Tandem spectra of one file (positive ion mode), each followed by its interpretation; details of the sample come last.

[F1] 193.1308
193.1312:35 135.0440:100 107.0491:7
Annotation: Tentative composition C9H18N2NaO+. This ion alone may not settle the call. Some main peaks are unassigned, so the spectrum may be mixed. RT 5.6 min.

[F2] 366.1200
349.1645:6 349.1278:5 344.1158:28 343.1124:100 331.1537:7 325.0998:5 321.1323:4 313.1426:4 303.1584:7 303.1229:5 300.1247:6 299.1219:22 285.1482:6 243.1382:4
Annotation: Likely metal adduct ion. RT 5.6 min.

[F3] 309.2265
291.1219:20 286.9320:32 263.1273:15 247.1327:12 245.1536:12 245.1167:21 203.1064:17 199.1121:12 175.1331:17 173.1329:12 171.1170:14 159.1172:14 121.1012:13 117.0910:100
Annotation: Ion C15H33O6+, likely [M+H]+ of C15H32O6; structure open. RT 5.4 min.

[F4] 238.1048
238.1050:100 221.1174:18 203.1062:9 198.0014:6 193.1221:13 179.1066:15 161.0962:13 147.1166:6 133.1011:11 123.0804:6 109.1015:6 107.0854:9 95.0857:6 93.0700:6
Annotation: Fragments with one fitting formula: 109.1015 C8H13+, 107.0854 C8H11+, 95.0857 C7H11+, 93.0700 C7H9+. RT 5.3 min.

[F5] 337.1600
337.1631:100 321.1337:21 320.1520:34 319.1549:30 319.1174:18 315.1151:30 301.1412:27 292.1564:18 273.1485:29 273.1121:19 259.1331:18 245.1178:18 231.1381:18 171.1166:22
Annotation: Reads as calcium adduct ion (CaC13H31NO4S+). RT 5.3 min.

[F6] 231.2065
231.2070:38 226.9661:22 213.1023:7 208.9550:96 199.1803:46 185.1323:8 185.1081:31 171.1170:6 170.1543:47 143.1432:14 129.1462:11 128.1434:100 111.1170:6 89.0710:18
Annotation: Ion C12H27N2O2+, likely [M+H]+ of C12H26N2O2; structure open. This scan alone may not settle the call. RT 5.3 min.
Annotated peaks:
- m/z 89.0710 C3H9N2O+ (loss of C9H18O)
- m/z 111.1170 C8H15+ (loss of C4H12N2O2)
- m/z 128.1434 C8H18N+ (loss of C4H9NO2)
- m/z 143.1432 C9H19O+ (loss of C3H8N2O)
- m/z 170.1543 C10H20NO+ (loss of C2H7NO)
- m/z 199.1803 C11H23N2O+ (loss of CH4O)
- m/z 231.2070 C12H27N2O2+ (precursor)

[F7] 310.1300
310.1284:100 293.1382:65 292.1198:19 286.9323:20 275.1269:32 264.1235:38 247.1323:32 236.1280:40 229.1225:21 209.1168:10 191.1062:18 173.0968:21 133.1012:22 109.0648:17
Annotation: Tentative composition C15H20NO6+. RT 5.3 min.
Annotated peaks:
- m/z 109.0648 C7H9O+
- m/z 133.1012 C10H13+ (loss of C5H7NO6)
- m/z 173.0968 C12H13O+ (loss of C3H7NO5)
- m/z 191.1062 C12H15O2+ (loss of C3H5NO4)
- m/z 209.1168 C12H17O3+ (loss of C3H3NO3)
- m/z 236.1280 C13H18NO3+ (loss of C2H2O3)
- m/z 264.1235 C14H18NO4+ (loss of CH2O2)
- m/z 292.1198 C15H18NO5+ (loss of H2O)
- m/z 310.1284 C15H20NO6+ (precursor)

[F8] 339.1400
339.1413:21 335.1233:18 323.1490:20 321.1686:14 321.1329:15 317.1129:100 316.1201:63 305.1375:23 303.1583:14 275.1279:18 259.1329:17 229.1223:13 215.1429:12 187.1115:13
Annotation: Tentative composition C15H24NaO7+. This spectrum alone may not be enough to confirm it. Some main peaks are unassigned, so the spectrum may be mixed. RT 5.6 min.

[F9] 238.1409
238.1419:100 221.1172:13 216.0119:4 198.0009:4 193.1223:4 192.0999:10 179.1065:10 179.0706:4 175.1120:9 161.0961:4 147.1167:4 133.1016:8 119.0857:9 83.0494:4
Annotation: The ion is C11H21NNaO3+. This ion alone may not settle the call. RT 5.3 min.
Annotated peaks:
- m/z 83.0494 C5H7O+ (loss of C6H14NNaO2)
- m/z 119.0857 C9H11+ (loss of C2H10NNaO3)
- m/z 133.1016 C10H13+ (loss of CH8NNaO3)
- m/z 147.1167 C11H15+ (loss of H6NNaO3)
- m/z 161.0961 C11H13O+ (loss of H8NNaO2)
- m/z 179.1065 C11H15O2+ (loss of H6NNaO)
- m/z 192.0999 C9H15NNaO2+ (loss of C2H6O)
- m/z 238.1419 C11H21NNaO3+ (precursor)

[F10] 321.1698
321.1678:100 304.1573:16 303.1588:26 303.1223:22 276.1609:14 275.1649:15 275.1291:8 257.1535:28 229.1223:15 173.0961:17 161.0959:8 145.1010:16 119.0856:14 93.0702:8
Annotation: Ion C18H25O5+, likely [M+H]+ of C18H24O5; structure open. RT 5.4 min.
Annotated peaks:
- m/z 93.0702 C7H9+
- m/z 119.0856 C9H11+
- m/z 145.1010 C11H13+ (loss of C7H12O5)
- m/z 161.0959 C11H13O+ (loss of C7H12O4)
- m/z 173.0961 C12H13O+ (loss of C6H12O4)
- m/z 229.1223 C15H17O2+ (loss of C3H8O3)
- m/z 257.1535 C17H21O2+ (loss of CH2O2 + H2O)
- m/z 275.1291 C16H19O4+ (loss of C2H6O)
- m/z 275.1649 C17H23O3+ (loss of CH2O2)
- m/z 303.1588 C18H23O4+ (loss of H2O)
- m/z 321.1678 C18H25O5+ (precursor)

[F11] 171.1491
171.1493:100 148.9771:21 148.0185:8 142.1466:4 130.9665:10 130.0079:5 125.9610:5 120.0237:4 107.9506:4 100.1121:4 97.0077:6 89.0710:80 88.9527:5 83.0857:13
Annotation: Ion C9H19N2O+, likely [M+H]+ of C9H18N2O; structure open. This scan alone may not settle the call. RT 5.6 min.
Annotated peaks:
- m/z 83.0857 C6H11+ (loss of C3H8N2O)
- m/z 89.0710 C3H9N2O+ (loss of C6H10)
- m/z 100.1121 C6H14N+ (loss of C3H5NO)
- m/z 171.1493 C9H19N2O+ (precursor)

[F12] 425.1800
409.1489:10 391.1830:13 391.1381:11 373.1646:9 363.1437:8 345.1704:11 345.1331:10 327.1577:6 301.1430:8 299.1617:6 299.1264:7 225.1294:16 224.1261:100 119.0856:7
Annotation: Ion C21H29O9+, likely [M+H]+ of C21H28O9; structure open. RT 5.6 min.
Annotated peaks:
- m/z 119.0856 C9H11+
- m/z 299.1264 C18H19O4+ (loss of C3H10O5)
- m/z 301.1430 C18H21O4+ (loss of C3H8O5)
- m/z 327.1577 C20H23O4+ (loss of CH6O5)
- m/z 345.1331 C19H21O6+ (loss of C2H8O3)
- m/z 345.1704 C20H25O5+ (loss of CH4O4)
- m/z 363.1437 C19H23O7+ (loss of C2H6O2)
- m/z 391.1381 C20H23O8+ (loss of CH6O)
- m/z 409.1489 C20H25O9+ (loss of CH4)

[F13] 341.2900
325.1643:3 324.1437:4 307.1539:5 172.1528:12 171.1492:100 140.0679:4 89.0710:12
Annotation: Possibly a dimer of the ion at 171.1492. Fragments with one fitting formula: 89.0710 C3H9N2O+. Ranked ion formulas (unconfirmed): C18H37N4O2+ 0.08. RT 5.6 min.

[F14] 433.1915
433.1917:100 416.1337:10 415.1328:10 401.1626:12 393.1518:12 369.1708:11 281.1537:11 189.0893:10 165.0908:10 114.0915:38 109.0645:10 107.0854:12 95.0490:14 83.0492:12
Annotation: Fragments with one fitting formula: 107.0854 C8H11+. RT 5.4 min.

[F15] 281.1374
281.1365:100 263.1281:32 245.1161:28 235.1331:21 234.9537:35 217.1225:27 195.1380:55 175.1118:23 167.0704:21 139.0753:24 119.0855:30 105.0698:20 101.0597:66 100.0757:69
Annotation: Ion C15H21O5+, likely [M+H]+ of C15H20O5; structure open. RT 5.3 min.
Annotated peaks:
- m/z 101.0597 C5H9O2+ (loss of C10H12O3)
- m/z 105.0698 C8H9+ (loss of C7H12O5)
- m/z 119.0855 C9H11+ (loss of C6H10O5)
- m/z 139.0753 C8H11O2+ (loss of C7H10O3)
- m/z 167.0704 C9H11O3+ (loss of C6H10O2)
- m/z 175.1118 C12H15O+ (loss of C3H6O4)
- m/z 195.1380 C12H19O2+ (loss of C3H2O3)
- m/z 217.1225 C14H17O2+ (loss of CH2O2 + H2O)
- m/z 235.1331 C14H19O3+ (loss of CH2O2)
- m/z 245.1161 C15H17O3+ (loss of 2 H2O)
- m/z 263.1281 C15H19O4+ (loss of H2O)
- m/z 281.1365 C15H21O5+ (precursor)

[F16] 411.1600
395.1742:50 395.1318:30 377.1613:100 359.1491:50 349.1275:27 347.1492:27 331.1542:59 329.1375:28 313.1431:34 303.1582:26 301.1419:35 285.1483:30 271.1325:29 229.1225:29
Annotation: Reads as calcium adduct ion (CaC15H33NO7S+). RT 5.4 min.

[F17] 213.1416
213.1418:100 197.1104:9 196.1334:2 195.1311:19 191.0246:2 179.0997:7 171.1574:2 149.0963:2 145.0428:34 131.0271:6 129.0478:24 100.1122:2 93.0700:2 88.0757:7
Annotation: Losses from the precursor: H2O to 195.1311. Fragments with one fitting formula: 100.1122 C6H14N+, 93.0700 C7H9+. RT 5.4 min.

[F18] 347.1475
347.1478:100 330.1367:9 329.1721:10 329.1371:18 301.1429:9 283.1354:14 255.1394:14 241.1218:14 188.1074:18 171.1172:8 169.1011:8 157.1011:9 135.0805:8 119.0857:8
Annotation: Tentative composition C19H23O6+. RT 5.6 min.
Annotated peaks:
- m/z 119.0857 C9H11+
- m/z 135.0805 C9H11O+
- m/z 157.1011 C12H13+ (loss of C7H10O6)
- m/z 169.1011 C13H13+ (loss of C6H10O6)
- m/z 171.1172 C13H15+ (loss of C6H8O6)
- m/z 241.1218 C16H17O2+ (loss of C3H6O4)
- m/z 255.1394 C17H19O2+ (loss of C2H4O4)
- m/z 301.1429 C18H21O4+ (loss of CH2O2)
- m/z 329.1371 C19H21O5+ (loss of H2O)
- m/z 347.1478 C19H23O6+ (precursor)

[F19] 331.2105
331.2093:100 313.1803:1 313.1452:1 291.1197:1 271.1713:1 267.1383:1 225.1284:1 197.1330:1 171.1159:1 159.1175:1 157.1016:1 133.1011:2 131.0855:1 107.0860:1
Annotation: Tentative composition C15H32NaO6+. This ion alone may not settle the call. RT 5.5 min.

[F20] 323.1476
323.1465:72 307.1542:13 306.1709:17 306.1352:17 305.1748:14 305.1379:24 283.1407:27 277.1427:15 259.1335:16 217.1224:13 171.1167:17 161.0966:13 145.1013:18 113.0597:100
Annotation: Losses from the precursor: H2O to 305.1379, CH2O2 to 277.1427, CH2O2 + H2O to 259.1335, C6H10O5 to 161.0966. Ranked ion formulas (unconfirmed): C17H23O6+ 0.83. The first would be C17H22O6 as [M+H]+. Under C17H23O6+: assigned ions: 305.1379 C17H21O5+, 277.1427 C16H21O4+, 259.1335 C16H19O3+, 217.1224 C14H17O2+, 171.1167 C13H15+, 161.0966 C11H13O+, 145.1013 C11H13+, 113.0597 C6H9O2+. RT 5.3 min.

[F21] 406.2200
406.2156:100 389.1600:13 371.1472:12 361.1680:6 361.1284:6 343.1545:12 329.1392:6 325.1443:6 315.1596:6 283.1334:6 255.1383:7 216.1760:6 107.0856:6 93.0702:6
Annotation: Fragments with one fitting formula: 107.0856 C8H11+, 93.0702 C7H9+. RT 5.4 min.

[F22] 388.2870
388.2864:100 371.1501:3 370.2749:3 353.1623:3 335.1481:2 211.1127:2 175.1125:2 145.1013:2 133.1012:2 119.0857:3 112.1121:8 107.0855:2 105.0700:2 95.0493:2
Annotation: Fragments with one fitting formula: 145.1013 C11H13+, 133.1012 C10H13+, 119.0857 C9H11+, 112.1121 C7H14N+, 107.0855 C8H11+, 105.0700 C8H9+. RT 5.4 min.

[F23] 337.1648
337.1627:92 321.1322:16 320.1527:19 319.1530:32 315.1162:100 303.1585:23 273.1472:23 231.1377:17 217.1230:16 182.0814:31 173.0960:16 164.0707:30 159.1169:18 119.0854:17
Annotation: Ion C18H25O6+, likely [M+H]+ of C18H24O6; structure open. RT 5.4 min.
Annotated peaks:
- m/z 119.0854 C9H11+
- m/z 159.1169 C12H15+ (loss of C6H10O6)
- m/z 173.0960 C12H13O+ (loss of C6H12O5)
- m/z 217.1230 C14H17O2+ (loss of C4H8O4)
- m/z 231.1377 C15H19O2+ (loss of C3H6O4)
- m/z 273.1472 C17H21O3+ (loss of CH2O2 + H2O)
- m/z 319.1530 C18H23O5+ (loss of H2O)
- m/z 321.1322 C17H21O6+ (loss of CH4)
- m/z 337.1627 C18H25O6+ (precursor)
Candidates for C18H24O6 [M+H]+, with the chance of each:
- Dihydrotetrodecamycin, CC1OC(=O)C2=C1OC1C(O)C3(O)CCCCC3C(C)(C2=O)C1C 0.04
- CC(O)C1OC(=O)CC2C3(C)CCCC4(C)C(=O)OC(C43)C3OC132 (in silico) 0.03
- CCCC1C2=C(CCC3=C(CC1CC)C(=O)OC3O)C(O)OC2=O 0.03
- other 0.90

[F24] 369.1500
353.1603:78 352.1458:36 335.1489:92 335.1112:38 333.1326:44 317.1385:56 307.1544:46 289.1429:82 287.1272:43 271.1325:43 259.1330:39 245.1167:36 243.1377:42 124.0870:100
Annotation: No annotation. RT 5.3 min.

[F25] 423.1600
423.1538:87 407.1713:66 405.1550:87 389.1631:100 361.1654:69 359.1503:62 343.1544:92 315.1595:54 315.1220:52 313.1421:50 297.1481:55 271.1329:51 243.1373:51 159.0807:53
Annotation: Unassigned. RT 5.4 min.

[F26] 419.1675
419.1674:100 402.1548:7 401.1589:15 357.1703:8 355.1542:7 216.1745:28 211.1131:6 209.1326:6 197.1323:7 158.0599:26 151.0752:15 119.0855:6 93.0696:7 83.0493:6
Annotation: Tentative composition C22H27O8+. This scan alone may not settle the call. RT 5.5 min.
Annotated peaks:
- m/z 83.0493 C5H7O+
- m/z 93.0696 C7H9+
- m/z 119.0855 C9H11+
- m/z 151.0752 C9H11O2+
- m/z 197.1323 C15H17+
- m/z 209.1326 C16H17+
- m/z 211.1131 C15H15O+
- m/z 355.1542 C21H23O5+ (loss of CH2O2 + H2O)
- m/z 357.1703 C21H25O5+ (loss of CH2O3)
- m/z 401.1589 C22H25O7+ (loss of H2O)
- m/z 419.1674 C22H27O8+ (precursor)

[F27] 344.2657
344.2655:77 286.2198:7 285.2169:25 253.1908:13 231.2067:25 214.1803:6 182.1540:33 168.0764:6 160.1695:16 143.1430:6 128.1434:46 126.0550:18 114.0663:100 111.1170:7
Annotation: Fragments with one fitting formula: 160.1695 C9H22NO+, 128.1434 C8H18N+, 111.1170 C8H15+. RT 5.4 min.

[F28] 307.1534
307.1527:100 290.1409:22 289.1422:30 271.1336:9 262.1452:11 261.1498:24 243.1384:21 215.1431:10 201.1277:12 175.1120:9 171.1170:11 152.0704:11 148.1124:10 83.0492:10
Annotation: Ion C17H23O5+, likely [M+H]+ of C17H22O5; structure open. RT 5.6 min.
Annotated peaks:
- m/z 83.0492 C5H7O+
- m/z 171.1170 C13H15+ (loss of C4H8O5)
- m/z 175.1120 C12H15O+ (loss of C5H8O4)
- m/z 201.1277 C14H17O+ (loss of C3H6O4)
- m/z 215.1431 C15H19O+ (loss of C2H4O4)
- m/z 243.1384 C16H19O2+ (loss of CH2O2 + H2O)
- m/z 261.1498 C16H21O3+ (loss of CH2O2)
- m/z 271.1336 C17H19O3+ (loss of 2 H2O)
- m/z 289.1422 C17H21O4+ (loss of H2O)
- m/z 307.1527 C17H23O5+ (precursor)
Candidates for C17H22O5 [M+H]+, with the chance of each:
- Tenulin, CC1CC2OC(=O)C3(C)C2C(OC3(C)O)C2(C)C(=O)C=CC12 0.49
- CC1CCC23C4C(=O)OC2(C1)OC1OC(=O)C4C1(C)C3(C)C 0.08
- CC1CCC2C(=C3CC3)C(=O)OC3OC4(C)CCC1C32OO4 0.08
- Manginoid G, CC1=C2CC34CC(C)(OC3(O)C3(O)COC(C3)C4=O)C2CC1 0.04
- other 0.31

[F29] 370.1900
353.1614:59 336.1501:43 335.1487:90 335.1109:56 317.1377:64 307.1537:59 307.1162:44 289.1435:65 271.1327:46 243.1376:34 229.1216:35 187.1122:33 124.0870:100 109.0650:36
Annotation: Fragments with one fitting formula: 109.0650 C7H9O+. RT 5.3 min.

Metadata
Source given for the study: environmental samples
Instrument: Q Exactive
Preparation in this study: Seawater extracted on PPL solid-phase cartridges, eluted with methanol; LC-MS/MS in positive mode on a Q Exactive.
Material: seawater dissolved organic matter
Method: positive mode
Extract: PPL solid-phase extraction
Title: Marine DOM Hawaii K-Bay Survey
MassIVE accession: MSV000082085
